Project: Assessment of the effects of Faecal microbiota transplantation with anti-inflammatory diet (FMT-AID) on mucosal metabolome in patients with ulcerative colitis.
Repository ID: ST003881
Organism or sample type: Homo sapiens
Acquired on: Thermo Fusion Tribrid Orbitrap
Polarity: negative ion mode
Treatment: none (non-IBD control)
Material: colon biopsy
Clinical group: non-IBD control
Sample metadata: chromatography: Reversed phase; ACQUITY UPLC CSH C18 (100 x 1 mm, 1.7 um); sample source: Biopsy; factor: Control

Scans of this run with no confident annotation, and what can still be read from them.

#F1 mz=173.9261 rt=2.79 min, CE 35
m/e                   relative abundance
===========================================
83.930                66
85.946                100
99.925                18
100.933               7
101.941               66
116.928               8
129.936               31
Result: Reads as inorganic or metal-containing ion. (p = 0.80)

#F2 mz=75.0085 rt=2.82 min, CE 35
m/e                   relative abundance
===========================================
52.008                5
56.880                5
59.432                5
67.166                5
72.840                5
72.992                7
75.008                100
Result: Ion C2H3O3-, likely [M-H]- of C2H4O3; structure open.

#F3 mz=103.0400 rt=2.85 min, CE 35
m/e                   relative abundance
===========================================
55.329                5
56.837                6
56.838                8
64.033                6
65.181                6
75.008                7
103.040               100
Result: Neutral losses: C2H4 to 75.008. The ion is C4H7O3-. This scan alone may not settle the call.

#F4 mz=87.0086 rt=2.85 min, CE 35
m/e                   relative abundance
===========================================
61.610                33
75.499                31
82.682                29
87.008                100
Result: Best ion formula, uncertain: C3H3O3-. Another ion of the same compound would help confirm this.

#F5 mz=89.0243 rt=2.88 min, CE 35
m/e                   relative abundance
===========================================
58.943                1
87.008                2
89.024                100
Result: Ion C3H5O3-, likely [M-H]- of C3H6O3; structure open.

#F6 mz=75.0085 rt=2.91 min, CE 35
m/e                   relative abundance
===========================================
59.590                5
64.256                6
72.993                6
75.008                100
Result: The ion is C2H3O3-. This scan alone may not settle the call.

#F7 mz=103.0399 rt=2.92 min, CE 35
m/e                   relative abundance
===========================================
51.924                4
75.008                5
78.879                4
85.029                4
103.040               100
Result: Neutral losses: H2O to 85.029, C2H4 to 75.008. Ion C4H7O3-, likely [M-H]- of C4H8O3; structure open. (p = 0.90).
Possible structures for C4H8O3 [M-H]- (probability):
- 0.37 Ethoxyacetic acid, CCOCC(=O)O
- 0.08 2-methylpropaneperoxoic acid, CC(C)C(=O)OO
- 0.55 other

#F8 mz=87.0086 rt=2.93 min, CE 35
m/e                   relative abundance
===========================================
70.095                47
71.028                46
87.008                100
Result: Best ion formula, uncertain: C3H3O3-. Another ion of the same compound would help confirm this.

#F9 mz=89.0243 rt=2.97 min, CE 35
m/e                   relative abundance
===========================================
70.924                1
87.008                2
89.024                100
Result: The ion is C3H5O3-. This scan alone may not settle the call.

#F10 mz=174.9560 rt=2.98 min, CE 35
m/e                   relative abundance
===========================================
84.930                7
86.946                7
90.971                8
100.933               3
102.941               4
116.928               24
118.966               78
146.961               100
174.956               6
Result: Probably not a sample metabolite as such: calcium adduct ion, CaC3H3O6-. (p = 0.89)

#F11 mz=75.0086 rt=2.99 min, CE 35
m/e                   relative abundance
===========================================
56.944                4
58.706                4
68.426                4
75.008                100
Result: Best ion formula, uncertain: C2H3O3-. This scan alone may not settle the call.

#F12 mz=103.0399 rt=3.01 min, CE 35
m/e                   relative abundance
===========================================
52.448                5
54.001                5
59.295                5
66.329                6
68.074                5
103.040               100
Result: The ion is C4H7O3-. This scan alone may not settle the call.

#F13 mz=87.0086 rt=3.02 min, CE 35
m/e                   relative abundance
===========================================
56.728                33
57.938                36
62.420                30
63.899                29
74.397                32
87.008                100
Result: Best ion formula, uncertain: C3H3O3-. Another ion of the same compound would help confirm this. Much of the strong signal is not assigned to this ion.

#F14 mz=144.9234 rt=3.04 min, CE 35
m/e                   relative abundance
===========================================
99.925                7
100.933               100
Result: Reads as inorganic or metal-containing ion. (p = 0.80)

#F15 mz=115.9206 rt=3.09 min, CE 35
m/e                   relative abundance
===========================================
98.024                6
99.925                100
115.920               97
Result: Reads as inorganic or metal-containing ion. This scan alone may not settle the call. (p = 0.78)

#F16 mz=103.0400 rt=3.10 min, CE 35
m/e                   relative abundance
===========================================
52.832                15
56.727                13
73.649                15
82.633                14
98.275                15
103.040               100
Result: The ion is C4H7O3-. This scan alone may not settle the call.

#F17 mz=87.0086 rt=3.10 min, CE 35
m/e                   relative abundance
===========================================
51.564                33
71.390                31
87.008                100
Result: Best ion formula, uncertain: C3H3O3-. Another ion of the same compound would help confirm this.

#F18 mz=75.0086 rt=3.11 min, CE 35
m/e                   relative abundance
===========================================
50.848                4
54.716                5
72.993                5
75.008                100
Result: The ion is C2H3O3-. This scan alone may not settle the call.

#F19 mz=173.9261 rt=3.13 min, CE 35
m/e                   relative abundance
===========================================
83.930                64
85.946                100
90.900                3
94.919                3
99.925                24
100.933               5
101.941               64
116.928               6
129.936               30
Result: Reads as inorganic or metal-containing ion. (p = 0.80)

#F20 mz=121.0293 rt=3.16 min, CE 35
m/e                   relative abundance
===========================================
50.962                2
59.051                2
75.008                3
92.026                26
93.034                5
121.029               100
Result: Neutral losses: CO to 93.034. Tentatively 4-hydroxybenzaldehyde, O=Cc1ccc(O)cc1 or a related isomer (C7H6O2, [M-H]-). (p = 0.64).
Possible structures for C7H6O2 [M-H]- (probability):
- 0.49 4-hydroxybenzaldehyde, O=Cc1ccc(O)cc1
- 0.18 3-Hydroxybenzaldehyde, O=Cc1cccc(O)c1
- 0.04 3-(hydroxymethylidene)cyclopenta-1,4-diene-1-carbaldehyde, O=CC1=CC(=CO)C=C1
- 0.29 other

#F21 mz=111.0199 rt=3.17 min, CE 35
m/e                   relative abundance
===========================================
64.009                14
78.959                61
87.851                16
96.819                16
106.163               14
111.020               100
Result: Best ion formula, uncertain: C4H3N2O2-. This scan alone may not settle the call. Much of the strong signal is not assigned to this ion.

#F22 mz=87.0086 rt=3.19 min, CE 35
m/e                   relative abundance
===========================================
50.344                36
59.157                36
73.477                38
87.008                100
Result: Best ion formula, uncertain: C3H3O3-. Another ion of the same compound would help confirm this. Much of the strong signal is not assigned to this ion.

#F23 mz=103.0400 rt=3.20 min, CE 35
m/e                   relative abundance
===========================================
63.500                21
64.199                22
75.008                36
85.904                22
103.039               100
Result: Neutral losses: C2H4 to 75.008. The ion is C4H7O3-. This scan alone may not settle the call. The spectrum may be mixed.

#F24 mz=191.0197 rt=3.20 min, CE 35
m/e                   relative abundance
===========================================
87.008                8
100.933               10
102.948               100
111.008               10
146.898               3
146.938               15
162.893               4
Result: Main product ions: 111.008 C5H3O3-, 87.008 C3H3O3-. The ion is C6H7O7-. Much of the strong signal is not assigned to this ion. The spectrum may be mixed.

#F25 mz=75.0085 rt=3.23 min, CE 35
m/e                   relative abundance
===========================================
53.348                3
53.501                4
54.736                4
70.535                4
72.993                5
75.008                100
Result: The ion is C2H3O3-. This scan alone may not settle the call.
